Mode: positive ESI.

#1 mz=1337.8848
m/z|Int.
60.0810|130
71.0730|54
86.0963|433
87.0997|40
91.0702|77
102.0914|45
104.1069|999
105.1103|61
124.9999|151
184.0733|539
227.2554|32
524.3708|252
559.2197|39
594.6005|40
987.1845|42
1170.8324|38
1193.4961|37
Fragments with one fitting formula: 104.1069 C5H14NO+, 86.0963 C5H12N+, 60.0810 C3H10N+. Often a marker: 104.1069 (choline); isomers are possible. Eluted at 8.2 min.

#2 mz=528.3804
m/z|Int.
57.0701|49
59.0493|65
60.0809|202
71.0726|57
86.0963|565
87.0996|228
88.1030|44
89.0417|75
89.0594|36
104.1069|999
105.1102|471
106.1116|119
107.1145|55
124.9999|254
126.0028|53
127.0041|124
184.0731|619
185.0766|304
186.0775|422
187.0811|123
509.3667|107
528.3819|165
Fragments with one fitting formula: 104.1069 C5H14NO+, 86.0963 C5H12N+, 60.0809 C3H10N+, 59.0493 C3H7O+. Often a marker: 104.1069 (choline); isomers are possible. Eluted at 8.2 min.

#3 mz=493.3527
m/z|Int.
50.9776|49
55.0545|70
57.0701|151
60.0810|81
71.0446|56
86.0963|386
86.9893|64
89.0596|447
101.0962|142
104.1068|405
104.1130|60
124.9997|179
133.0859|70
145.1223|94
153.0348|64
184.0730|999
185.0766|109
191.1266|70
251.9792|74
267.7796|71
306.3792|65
Fragments with one fitting formula: 145.1223 C8H17O2+, 133.0859 C6H13O3+, 104.1068 C5H14NO+, 101.0962 C6H13O+, 89.0596 C4H9O2+, 86.0963 C5H12N+, 60.0810 C3H10N+, 57.0701 C4H9+, 55.0545 C4H7+. Often a marker: 104.1068 (choline), 89.0596 (polyethylene glycol unit); isomers are possible. Eluted at 6.9 min.

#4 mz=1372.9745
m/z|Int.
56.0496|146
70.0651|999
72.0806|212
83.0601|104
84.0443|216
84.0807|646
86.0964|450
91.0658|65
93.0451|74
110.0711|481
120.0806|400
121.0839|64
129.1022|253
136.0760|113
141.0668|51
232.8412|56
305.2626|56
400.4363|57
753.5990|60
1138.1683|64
Fragments with one fitting formula: 136.0760 C8H10NO+, 129.1022 C6H13N2O+, 120.0806 C8H10N+, 110.0711 C5H8N3+, 93.0451 C5H5N2+, 86.0964 C5H12N+, 84.0807 C5H10N+, 84.0443 C4H6NO+, 83.0601 C4H7N2+, 72.0806 C4H10N+, 70.0651 C4H8N+, 56.0496 C3H6N+. Often a marker: 120.0806 (phenylalanine immonium), 110.0711 (histidine immonium), 86.0964 (leucine or isoleucine immonium); isomers are possible. Eluted at 6.2 min.

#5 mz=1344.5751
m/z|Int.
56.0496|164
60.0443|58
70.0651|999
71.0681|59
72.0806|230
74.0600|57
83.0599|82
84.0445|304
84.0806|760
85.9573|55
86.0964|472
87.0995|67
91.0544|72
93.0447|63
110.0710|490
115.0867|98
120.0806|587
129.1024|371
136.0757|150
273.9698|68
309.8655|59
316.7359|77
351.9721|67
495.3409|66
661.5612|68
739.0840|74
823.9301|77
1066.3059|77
Fragments with one fitting formula: 136.0757 C8H10NO+, 129.1024 C6H13N2O+, 120.0806 C8H10N+, 115.0867 C5H11N2O+, 110.0710 C5H8N3+, 93.0447 C5H5N2+, 91.0544 C7H7+, 86.0964 C5H12N+, 84.0806 C5H10N+, 84.0445 C4H6NO+, 83.0599 C4H7N2+, 74.0600 C3H8NO+, 72.0806 C4H10N+, 70.0651 C4H8N+, 60.0443 C2H6NO+, 56.0496 C3H6N+. Often a marker: 120.0806 (phenylalanine immonium), 110.0710 (histidine immonium), 86.0964 (leucine or isoleucine immonium); isomers are possible. Eluted at 6.0 min.

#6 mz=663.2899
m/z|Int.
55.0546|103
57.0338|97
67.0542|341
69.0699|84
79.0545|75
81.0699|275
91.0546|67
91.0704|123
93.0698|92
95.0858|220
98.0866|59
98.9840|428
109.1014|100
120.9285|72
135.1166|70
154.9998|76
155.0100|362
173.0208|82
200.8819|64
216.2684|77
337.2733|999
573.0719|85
Fragments with one fitting formula: 135.1166 C10H15+, 109.1014 C8H13+, 95.0858 C7H11+, 93.0698 C7H9+, 91.0546 C7H7+, 81.0699 C6H9+, 79.0545 C6H7+, 69.0699 C5H9+, 67.0542 C5H7+, 57.0338 C3H5O+, 55.0546 C4H7+. Ranked ion formulas (unconfirmed): C33H49ClNaO10+, score 0.12. Eluted at 6.1 min.

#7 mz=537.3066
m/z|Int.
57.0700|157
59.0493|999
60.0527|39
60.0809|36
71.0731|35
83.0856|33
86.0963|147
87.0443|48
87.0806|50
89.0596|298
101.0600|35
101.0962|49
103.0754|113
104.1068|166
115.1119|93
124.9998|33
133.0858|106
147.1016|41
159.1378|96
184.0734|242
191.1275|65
Fragments with one fitting formula: 159.1378 C9H19O2+, 133.0858 C6H13O3+, 115.1119 C7H15O+, 104.1068 C5H14NO+, 103.0754 C5H11O2+, 89.0596 C4H9O2+, 87.0806 C5H11O+, 86.0963 C5H12N+, 59.0493 C3H7O+, 57.0700 C4H9+. Often a marker: 104.1068 (choline), 89.0596 (polyethylene glycol unit); isomers are possible. Eluted at 7.6 min.

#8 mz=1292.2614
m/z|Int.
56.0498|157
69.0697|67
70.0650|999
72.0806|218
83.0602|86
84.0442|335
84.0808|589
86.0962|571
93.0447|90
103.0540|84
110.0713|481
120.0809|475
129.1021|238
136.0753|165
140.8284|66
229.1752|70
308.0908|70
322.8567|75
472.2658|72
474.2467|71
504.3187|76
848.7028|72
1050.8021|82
Fragments with one fitting formula: 136.0753 C8H10NO+, 129.1021 C6H13N2O+, 120.0809 C8H10N+, 110.0713 C5H8N3+, 103.0540 C8H7+, 93.0447 C5H5N2+, 86.0962 C5H12N+, 84.0808 C5H10N+, 84.0442 C4H6NO+, 83.0602 C4H7N2+, 72.0806 C4H10N+, 70.0650 C4H8N+, 69.0697 C5H9+, 56.0498 C3H6N+. Often a marker: 136.0753 (tyrosine immonium), 120.0809 (phenylalanine immonium), 110.0713 (histidine immonium); isomers are possible. Eluted at 6.0 min.

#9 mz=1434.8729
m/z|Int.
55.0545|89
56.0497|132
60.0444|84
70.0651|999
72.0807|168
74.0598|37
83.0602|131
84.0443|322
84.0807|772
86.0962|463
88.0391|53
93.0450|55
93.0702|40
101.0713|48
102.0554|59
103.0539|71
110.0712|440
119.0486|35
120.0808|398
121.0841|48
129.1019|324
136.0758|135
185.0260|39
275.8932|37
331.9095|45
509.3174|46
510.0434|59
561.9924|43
Fragments with one fitting formula: 136.0758 C8H10NO+, 129.1019 C6H13N2O+, 120.0808 C8H10N+, 110.0712 C5H8N3+, 103.0539 C8H7+, 102.0554 C4H8NO2+, 93.0450 C5H5N2+, 88.0391 C3H6NO2+, 86.0962 C5H12N+, 84.0807 C5H10N+, 84.0443 C4H6NO+, 83.0602 C4H7N2+, 72.0807 C4H10N+, 70.0651 C4H8N+, 60.0444 C2H6NO+, 56.0497 C3H6N+, 55.0545 C4H7+. Often a marker: 120.0808 (phenylalanine immonium), 110.0712 (histidine immonium), 86.0962 (leucine or isoleucine immonium); isomers are possible. Eluted at 6.0 min.

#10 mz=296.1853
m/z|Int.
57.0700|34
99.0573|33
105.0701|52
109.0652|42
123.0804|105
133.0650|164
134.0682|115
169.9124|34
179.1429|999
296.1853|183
Ion formula probably C16H26NO4+. Estimated probability 0.85. Eluted at 6.7 min.
Annotated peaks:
  296.1853 = C16H26NO4+ (precursor)
  179.1429 = C12H19O+
  133.0650 = C9H9O+
  123.0804 = C8H11O+
  109.0652 = C7H9O+
  105.0701 = C8H9+

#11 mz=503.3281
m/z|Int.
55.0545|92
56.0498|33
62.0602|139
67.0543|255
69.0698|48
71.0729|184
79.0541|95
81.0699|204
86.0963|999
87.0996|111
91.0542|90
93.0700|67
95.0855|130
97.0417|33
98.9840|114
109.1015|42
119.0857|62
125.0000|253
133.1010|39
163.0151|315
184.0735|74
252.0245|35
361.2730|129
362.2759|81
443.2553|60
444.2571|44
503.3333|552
Fragments with one fitting formula: 119.0857 C9H11+, 95.0855 C7H11+, 93.0700 C7H9+, 91.0542 C7H7+, 86.0963 C5H12N+, 81.0699 C6H9+, 79.0541 C6H7+, 67.0543 C5H7+, 62.0602 C2H8NO+, 55.0545 C4H7+. Eluted at 7.4 min.

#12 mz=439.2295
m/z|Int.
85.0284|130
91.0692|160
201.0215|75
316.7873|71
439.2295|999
Composition C21H36NaO8+; not identified further. This ion alone may not settle the call. Eluted at 6.3 min.

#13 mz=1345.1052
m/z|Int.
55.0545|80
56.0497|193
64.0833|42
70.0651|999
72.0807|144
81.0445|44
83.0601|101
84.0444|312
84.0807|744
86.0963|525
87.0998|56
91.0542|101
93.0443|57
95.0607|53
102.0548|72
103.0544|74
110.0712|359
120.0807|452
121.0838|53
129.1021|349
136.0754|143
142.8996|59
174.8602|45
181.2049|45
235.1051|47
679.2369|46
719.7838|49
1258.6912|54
Fragments with one fitting formula: 136.0754 C8H10NO+, 129.1021 C6H13N2O+, 120.0807 C8H10N+, 110.0712 C5H8N3+, 103.0544 C8H7+, 102.0548 C4H8NO2+, 95.0607 C5H7N2+, 93.0443 C5H5N2+, 91.0542 C7H7+, 86.0963 C5H12N+, 84.0807 C5H10N+, 84.0444 C4H6NO+, 83.0601 C4H7N2+, 72.0807 C4H10N+, 70.0651 C4H8N+, 56.0497 C3H6N+, 55.0545 C4H7+. Often a marker: 120.0807 (phenylalanine immonium), 110.0712 (histidine immonium), 86.0963 (leucine or isoleucine immonium); isomers are possible. Eluted at 6.1 min.

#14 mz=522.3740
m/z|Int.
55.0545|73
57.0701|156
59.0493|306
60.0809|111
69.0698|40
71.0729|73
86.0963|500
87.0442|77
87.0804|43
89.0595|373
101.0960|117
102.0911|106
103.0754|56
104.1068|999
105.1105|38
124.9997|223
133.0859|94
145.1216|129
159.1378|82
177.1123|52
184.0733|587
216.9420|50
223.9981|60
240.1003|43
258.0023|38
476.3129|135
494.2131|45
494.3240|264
Fragments with one fitting formula: 159.1378 C9H19O2+, 133.0859 C6H13O3+, 104.1068 C5H14NO+, 103.0754 C5H11O2+, 102.0911 C5H12NO+, 101.0960 C6H13O+, 89.0595 C4H9O2+, 87.0442 C4H7O2+, 86.0963 C5H12N+, 60.0809 C3H10N+, 59.0493 C3H7O+, 57.0701 C4H9+, 55.0545 C4H7+. Often a marker: 104.1068 (choline), 89.0595 (polyethylene glycol unit); isomers are possible. Eluted at 7.2 min.

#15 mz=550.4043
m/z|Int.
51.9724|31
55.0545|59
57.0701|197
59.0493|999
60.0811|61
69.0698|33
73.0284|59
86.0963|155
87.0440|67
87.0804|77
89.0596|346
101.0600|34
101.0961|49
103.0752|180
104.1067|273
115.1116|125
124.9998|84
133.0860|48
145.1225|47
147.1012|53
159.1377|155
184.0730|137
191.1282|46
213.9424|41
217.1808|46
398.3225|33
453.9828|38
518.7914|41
Fragments with one fitting formula: 159.1377 C9H19O2+, 147.1012 C7H15O3+, 115.1116 C7H15O+, 104.1067 C5H14NO+, 103.0752 C5H11O2+, 89.0596 C4H9O2+, 87.0804 C5H11O+, 87.0440 C4H7O2+, 86.0963 C5H12N+, 73.0284 C3H5O2+, 60.0811 C3H10N+, 59.0493 C3H7O+, 57.0701 C4H9+, 55.0545 C4H7+. Often a marker: 104.1067 (choline), 89.0596 (polyethylene glycol unit); isomers are possible. Eluted at 8.1 min.

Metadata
Species: Mus musculus
Mass spectrometer: Q Exactive
Extract: 70% methanol
Material: blood serum
Project: BAAT knockout mouse metabolome
Tags: Mouse, bile acid, BAAT
Accession: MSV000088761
